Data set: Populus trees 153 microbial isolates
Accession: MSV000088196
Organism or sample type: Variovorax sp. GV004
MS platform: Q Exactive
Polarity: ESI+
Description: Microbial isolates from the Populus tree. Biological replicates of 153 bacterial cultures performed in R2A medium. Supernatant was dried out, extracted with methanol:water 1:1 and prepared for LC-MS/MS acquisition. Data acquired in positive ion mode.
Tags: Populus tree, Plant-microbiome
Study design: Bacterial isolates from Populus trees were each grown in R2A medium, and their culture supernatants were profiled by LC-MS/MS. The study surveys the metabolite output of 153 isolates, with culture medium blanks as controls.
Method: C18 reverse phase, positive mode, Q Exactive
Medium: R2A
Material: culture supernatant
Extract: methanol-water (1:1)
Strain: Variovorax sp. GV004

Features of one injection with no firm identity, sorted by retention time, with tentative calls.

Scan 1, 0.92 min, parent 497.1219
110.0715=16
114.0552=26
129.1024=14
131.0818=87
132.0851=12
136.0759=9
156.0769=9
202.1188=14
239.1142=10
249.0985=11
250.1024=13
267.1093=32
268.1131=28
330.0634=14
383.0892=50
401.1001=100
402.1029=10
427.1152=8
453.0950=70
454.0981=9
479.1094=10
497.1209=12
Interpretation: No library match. Formula: undetermined. Low-mass fragments fit 156.0769 C6H10N3O2+, 136.0759 C8H10NO+, 131.0818 C5H11N2O2+, 114.0552 C5H8NO2+, 110.0715 C5H8N3+. Commonly read as 110.0715 (histidine immonium), though other structures fit.

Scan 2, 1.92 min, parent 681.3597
127.0869=13 = C6H11N2O+
129.1024=11
143.0818=9 = C6H11N2O2+
155.0819=14 = C7H11N2O2+
171.0768=37 = C7H11N2O3+
183.1495=33 = C10H19N2O+
187.1079=27 = C8H15N2O3+
226.1190=14 = C10H16N3O3+
244.1298=25
268.1296=20 = C12H18N3O4+
285.1205=7
301.1512=27
353.2191=78
357.1776=19
381.2143=41
410.2406=33 = C19H32N5O5+
420.2248=10
438.2357=68 = C20H32N5O6+
439.2388=9
511.2882=39 = C23H39N6O7+
606.3264=17 = C28H44N7O8+
681.3583=100 = C30H49N8O10+ precursor
Interpretation: Likely formula C30H48N8O10 ([M+H]+, ion C30H49N8O10+).

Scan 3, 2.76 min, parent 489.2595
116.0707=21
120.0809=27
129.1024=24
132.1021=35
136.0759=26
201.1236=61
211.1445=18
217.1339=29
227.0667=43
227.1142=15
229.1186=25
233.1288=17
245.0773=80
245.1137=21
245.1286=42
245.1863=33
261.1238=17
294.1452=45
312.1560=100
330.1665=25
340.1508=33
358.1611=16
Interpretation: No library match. Candidate ion formulas, none certain: C26H37N2O7+ (94% of fragment height). Under C26H37N2O7+: assigned ions: 261.1238 C14H17N2O3+, 245.1863 C12H25N2O3+, 245.1286 C14H17N2O2+, 245.1137 C10H17N2O5+, 245.0773 C9H13N2O6+, 233.1288 C13H17N2O2+, 229.1186 C10H17N2O4+, 227.0667 C9H11N2O5+, 217.1339 C13H17N2O+, 211.1445 C11H19N2O2+, 201.1236 C9H17N2O3+, 136.0759 C8H10NO+, 132.1021 C6H14NO2+, 120.0809 C8H10N+, 116.0707 C5H10NO2+.

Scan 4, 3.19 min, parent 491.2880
120.0810=14 = C8H10N+
136.0760=17 = C8H10NO+
199.1082=3
227.1030=7 = C10H15N2O4+
229.1552=100 = C11H21N2O3+
230.1589=7
235.1447=11 = C13H19N2O2+
263.1396=5 = C14H19N2O3+
279.1344=5 = C14H19N2O4+
283.1447=17 = C17H19N2O2+
376.1697=5
447.2723=3
Interpretation: Ion formula probably C25H39N4O6+. This scan alone may not settle the call.

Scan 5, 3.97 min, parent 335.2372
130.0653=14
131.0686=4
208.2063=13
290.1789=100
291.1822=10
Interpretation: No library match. Formula: undetermined. Mass differences fit C2H7N to 290.1789. Low-mass fragments fit 130.0653 C9H8N+.

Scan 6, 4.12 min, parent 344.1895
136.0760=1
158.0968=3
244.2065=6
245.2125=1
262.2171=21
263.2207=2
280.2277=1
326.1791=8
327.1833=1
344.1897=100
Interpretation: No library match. Candidate ion formulas, none certain: C17H30NO4S+ (82% of fragment height). Top candidate: [M+H]+ of C17H29NO4S. Under C17H30NO4S+: fragments: 326.1791 C17H28NO3S+, 280.2277 C17H30NO2+, 262.2171 C17H28NO+, 244.2065 C17H26N+, 158.0968 C11H12N+, 136.0760 C8H10NO+. Mass differences fit H2O to 326.1791.

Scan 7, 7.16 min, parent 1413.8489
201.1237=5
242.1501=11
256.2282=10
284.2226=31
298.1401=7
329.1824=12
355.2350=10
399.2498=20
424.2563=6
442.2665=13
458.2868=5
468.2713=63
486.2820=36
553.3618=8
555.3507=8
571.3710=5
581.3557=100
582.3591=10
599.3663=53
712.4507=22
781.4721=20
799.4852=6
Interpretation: Ion formula probably C66H117N12O21+. Another ion of the same compound would help confirm this. Some main peaks are unassigned, so the spectrum may be mixed.
